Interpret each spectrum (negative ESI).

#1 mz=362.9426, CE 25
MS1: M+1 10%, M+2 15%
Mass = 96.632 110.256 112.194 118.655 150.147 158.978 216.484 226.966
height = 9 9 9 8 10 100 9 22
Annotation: Likely inorganic or metal-containing ion. This scan alone may not settle the call. Confidence 0.78. RT = 1085 s

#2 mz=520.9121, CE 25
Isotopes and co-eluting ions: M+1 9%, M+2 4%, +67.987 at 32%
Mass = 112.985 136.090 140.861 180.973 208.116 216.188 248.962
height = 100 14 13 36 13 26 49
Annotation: Likely inorganic or metal-containing ion. Confidence 0.80. RT = 1089 s

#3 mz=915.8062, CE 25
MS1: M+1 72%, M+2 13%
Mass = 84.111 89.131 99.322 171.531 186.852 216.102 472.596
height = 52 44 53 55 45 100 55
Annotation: Tentative composition C58H107O7-. This scan alone may not settle the call. Some main peaks are unassigned, so the spectrum may be mixed. RT = 1081 s

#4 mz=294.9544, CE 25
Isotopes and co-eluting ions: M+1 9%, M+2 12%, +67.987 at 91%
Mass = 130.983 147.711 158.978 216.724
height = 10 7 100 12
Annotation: Likely inorganic or metal-containing ion. This scan alone may not settle the call. Confidence 0.78. RT = 1079 s

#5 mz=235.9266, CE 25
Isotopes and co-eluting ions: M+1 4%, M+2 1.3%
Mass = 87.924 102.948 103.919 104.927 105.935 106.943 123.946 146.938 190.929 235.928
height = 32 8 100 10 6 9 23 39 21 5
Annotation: Likely inorganic or metal-containing ion. Confidence 0.80. RT = 1082 s

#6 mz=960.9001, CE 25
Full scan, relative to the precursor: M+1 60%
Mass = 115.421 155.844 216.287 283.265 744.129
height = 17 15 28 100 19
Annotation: Tentative composition C61H118NO6-. Confidence 0.87. RT = 1080 s.
Peak formulas, by exact mass: 283.265 C18H35O2-

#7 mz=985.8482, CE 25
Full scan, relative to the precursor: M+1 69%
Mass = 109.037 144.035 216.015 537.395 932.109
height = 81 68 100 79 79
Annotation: Tentative composition C62H113O8-. This scan alone may not settle the call. Some main peaks are unassigned, so the spectrum may be mixed. RT = 1084 s

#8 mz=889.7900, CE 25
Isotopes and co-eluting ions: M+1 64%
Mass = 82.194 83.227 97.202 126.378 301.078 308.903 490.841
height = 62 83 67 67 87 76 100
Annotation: Tentative composition C56H105O7-. This scan alone may not settle the call. Some main peaks are unassigned, so the spectrum may be mixed. RT = 1081 s

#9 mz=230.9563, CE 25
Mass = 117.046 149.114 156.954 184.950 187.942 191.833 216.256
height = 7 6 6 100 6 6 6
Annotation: Likely inorganic or metal-containing ion. Confidence 0.65. RT = 1087 s

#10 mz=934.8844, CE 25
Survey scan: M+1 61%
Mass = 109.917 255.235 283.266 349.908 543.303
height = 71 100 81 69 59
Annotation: Tentative composition C59H116NO6-. Some main peaks are unassigned, so the spectrum may be mixed. RT = 1083 s

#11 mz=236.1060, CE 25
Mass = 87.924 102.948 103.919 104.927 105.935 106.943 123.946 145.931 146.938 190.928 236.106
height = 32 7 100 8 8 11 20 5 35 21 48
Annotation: Likely inorganic or metal-containing ion. Confidence 0.80. The spectrum may be mixed. RT = 1082 s

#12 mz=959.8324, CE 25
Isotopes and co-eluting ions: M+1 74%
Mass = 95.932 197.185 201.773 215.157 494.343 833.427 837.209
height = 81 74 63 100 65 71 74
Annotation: Tentative composition C60H111O8-. Some main peaks are unassigned, so the spectrum may be mixed. RT = 1083 s

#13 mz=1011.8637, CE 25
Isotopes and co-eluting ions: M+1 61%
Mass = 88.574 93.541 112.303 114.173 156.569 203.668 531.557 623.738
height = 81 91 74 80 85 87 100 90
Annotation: Tentative composition C64H115O8-. This scan alone may not settle the call. Some main peaks are unassigned, so the spectrum may be mixed. RT = 1083 s

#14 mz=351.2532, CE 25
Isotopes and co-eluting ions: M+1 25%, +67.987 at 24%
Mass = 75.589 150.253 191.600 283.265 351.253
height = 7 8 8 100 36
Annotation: Tentative composition C19H36NaO4-. This ion alone may not settle the call. Confidence 0.73. RT = 1084 s.
Peak formulas, by exact mass: 351.253 C19H36NaO4- precursor; 283.265 C18H35O2- (loss of CHNaO2)

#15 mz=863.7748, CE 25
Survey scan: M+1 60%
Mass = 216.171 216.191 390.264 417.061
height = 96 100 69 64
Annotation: Tentative composition C54H103O7-. This scan alone may not settle the call. RT = 1082 s

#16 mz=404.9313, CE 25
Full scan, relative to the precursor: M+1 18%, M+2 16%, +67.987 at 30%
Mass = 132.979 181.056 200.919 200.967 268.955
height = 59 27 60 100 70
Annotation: Likely inorganic or metal-containing ion. Confidence 0.80. RT = 1078 s

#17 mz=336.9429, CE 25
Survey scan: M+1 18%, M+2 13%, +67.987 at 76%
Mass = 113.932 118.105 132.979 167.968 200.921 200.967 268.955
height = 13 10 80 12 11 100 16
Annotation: Likely inorganic or metal-containing ion. Confidence 0.80. RT = 1080 s

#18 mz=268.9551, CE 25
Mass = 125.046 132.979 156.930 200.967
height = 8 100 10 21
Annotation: Likely inorganic or metal-containing ion. Confidence 0.80. The spectrum may be mixed. RT = 1079 s

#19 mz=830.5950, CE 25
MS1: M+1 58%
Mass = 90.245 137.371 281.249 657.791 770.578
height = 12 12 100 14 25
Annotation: Probably PC 36:2, C44H84NO8P, as [M+HCOO]-. Confidence 0.81. RT = 1088 s.
Peak formulas, by exact mass: 281.249 C18H33O2-

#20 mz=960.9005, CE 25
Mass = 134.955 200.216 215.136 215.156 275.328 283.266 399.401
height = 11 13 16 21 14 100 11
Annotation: Tentative composition C61H118NO6-. This scan alone may not settle the call. Confidence 0.86. The spectrum may be mixed. RT = 1086 s.
Peak formulas, by exact mass: 399.401 C29H51-; 283.266 C18H35O2-

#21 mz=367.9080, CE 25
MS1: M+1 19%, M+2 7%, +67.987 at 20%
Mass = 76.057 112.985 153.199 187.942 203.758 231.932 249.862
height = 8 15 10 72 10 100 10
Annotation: Likely inorganic or metal-containing ion. Confidence 0.80. RT = 1080 s

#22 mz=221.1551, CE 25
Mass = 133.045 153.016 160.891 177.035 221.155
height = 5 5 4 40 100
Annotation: The ion is C14H21O2-. Possibly formed in the source. The spectrum may be mixed. RT = 1081 s

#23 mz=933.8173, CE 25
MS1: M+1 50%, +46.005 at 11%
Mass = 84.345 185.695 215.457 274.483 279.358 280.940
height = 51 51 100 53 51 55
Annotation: Tentative composition C58H109O8-. This scan alone may not settle the call. Some main peaks are unassigned, so the spectrum may be mixed. RT = 1084 s

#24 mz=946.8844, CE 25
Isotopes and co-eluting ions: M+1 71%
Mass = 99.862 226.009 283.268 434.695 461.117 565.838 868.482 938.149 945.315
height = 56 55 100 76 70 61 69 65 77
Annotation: Tentative composition C60H116NO6-. This scan alone may not settle the call. Some main peaks are unassigned, so the spectrum may be mixed. RT = 1080 s

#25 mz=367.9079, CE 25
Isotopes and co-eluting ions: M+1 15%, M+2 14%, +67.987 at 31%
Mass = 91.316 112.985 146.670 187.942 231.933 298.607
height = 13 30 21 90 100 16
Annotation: Likely inorganic or metal-containing ion. Confidence 0.80. RT = 1088 s

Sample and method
Sample origin: Homo sapiens
Mass spectrometer: ABI Sciex 6600 TripleTOF
Genotype: circLARP2 knockout
Material: Cultured cells
Strain: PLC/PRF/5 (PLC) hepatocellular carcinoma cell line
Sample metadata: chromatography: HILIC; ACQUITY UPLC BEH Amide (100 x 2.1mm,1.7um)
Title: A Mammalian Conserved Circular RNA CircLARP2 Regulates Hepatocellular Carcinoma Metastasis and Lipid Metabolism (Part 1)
